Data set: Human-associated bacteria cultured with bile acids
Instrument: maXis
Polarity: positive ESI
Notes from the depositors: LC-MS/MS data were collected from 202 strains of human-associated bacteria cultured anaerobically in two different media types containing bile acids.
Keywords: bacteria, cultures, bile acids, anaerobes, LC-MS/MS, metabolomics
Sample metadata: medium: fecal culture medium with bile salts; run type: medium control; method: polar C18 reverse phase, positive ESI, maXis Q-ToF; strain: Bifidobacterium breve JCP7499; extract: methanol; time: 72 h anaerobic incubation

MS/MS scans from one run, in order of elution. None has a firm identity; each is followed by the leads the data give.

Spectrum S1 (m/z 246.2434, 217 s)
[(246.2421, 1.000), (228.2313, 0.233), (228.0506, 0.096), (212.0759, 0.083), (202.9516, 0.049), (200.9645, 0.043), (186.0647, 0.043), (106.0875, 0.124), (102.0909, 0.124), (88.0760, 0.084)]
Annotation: Best ion formula, uncertain: C14H32NO2+.

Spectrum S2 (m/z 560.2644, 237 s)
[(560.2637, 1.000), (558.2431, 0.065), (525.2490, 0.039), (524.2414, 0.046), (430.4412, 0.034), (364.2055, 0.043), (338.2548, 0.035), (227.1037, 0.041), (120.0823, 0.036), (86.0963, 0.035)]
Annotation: Low-mass fragments fit 86.0963 C5H12N+. Commonly read as 86.0963 (leucine or isoleucine immonium), though other structures fit.

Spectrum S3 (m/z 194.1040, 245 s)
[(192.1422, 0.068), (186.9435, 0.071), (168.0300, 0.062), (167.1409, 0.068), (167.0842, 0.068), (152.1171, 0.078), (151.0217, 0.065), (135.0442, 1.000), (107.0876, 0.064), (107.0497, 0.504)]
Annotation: Unassigned.

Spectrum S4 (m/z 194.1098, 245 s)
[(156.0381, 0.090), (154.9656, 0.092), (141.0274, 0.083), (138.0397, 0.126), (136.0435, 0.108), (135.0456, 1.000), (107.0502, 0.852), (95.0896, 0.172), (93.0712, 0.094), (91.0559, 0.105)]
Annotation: Unassigned.

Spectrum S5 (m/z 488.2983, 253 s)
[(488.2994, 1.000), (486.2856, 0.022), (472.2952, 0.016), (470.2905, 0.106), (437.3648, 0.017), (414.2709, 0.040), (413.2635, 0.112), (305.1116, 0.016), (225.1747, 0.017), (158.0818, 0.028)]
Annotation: Ion formula C26H43NNaO6+; adduct and structure open.

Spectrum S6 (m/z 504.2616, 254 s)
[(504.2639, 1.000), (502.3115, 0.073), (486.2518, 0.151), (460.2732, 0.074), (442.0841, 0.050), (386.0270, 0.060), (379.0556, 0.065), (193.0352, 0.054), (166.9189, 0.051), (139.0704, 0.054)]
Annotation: Neutral losses: H2O to 486.2518, CO2 to 460.2732.

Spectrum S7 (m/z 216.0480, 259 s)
[(216.0486, 1.000) = C12H10NOS+ (precursor), (201.0251, 0.817) = C11H7NOS+•, (189.0392, 0.092), (188.0537, 0.161) = C11H10NS+ loss of CO, (174.0411, 0.071), (171.0239, 0.075), (159.0767, 0.072), (129.0698, 0.065) = C10H9+ loss of C2HNOS, (128.0639, 0.064), (84.9603, 0.112)]
Annotation: Ion C12H10NOS+, likely [M+H]+ of C12H9NOS; structure open. Confidence 0.79.
Ranked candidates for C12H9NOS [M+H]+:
  6-methylsulfanyl-1H-benzo[cd]indol-2-one, CSc1ccc2c3c(cccc13)C(=O)N2: 15%
  not listed: 85%

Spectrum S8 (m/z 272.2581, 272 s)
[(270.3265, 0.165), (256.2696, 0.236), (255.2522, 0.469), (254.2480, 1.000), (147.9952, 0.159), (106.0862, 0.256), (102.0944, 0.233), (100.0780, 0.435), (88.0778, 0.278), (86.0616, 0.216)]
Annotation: Ion formula C16H34NO2+; adduct and structure open. Some main peaks are unassigned, so the spectrum may be mixed.
